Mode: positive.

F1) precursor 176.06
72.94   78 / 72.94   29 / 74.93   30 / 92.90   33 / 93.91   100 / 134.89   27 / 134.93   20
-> Likely inorganic or metal-containing ion. This scan alone may not settle the call. Eluted at 4.6 min.

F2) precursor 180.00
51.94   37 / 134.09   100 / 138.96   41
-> Likely inorganic or metal-containing ion. This scan alone may not settle the call. Eluted at 4.7 min.

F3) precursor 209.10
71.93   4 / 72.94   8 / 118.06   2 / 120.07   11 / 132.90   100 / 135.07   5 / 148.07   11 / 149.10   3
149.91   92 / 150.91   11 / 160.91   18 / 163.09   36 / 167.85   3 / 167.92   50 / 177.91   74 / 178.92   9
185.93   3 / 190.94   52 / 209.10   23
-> Likely inorganic or metal-containing ion. This scan alone may not settle the call. The spectrum may be mixed. Eluted at 4.7 min.

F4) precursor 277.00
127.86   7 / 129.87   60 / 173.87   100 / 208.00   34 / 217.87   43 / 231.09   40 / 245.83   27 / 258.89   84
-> Likely inorganic or metal-containing ion. This scan alone may not settle the call. Eluted at 4.8 min.

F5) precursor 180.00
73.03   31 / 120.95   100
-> Likely inorganic or metal-containing ion. This scan alone may not settle the call. Eluted at 4.8 min.

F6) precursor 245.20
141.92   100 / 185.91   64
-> Likely inorganic or metal-containing ion. This scan alone may not settle the call. The spectrum may be mixed. Eluted at 4.8 min.

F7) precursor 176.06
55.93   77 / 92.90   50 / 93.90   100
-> Likely inorganic or metal-containing ion. This scan alone may not settle the call. Eluted at 4.8 min.

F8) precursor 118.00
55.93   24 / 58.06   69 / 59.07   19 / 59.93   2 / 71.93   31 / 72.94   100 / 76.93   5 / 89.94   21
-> Likely inorganic or metal-containing ion. This scan alone may not settle the call. Eluted at 4.9 min.

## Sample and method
MS platform: ABI Sciex 5600 TripleTOF
Run type: standard
Sample metadata: material: Blood (serum); chromatography: Reversed phase; ACQUITY UPLC BEH C18 (100 x 2.1mm,1.7um)
Study: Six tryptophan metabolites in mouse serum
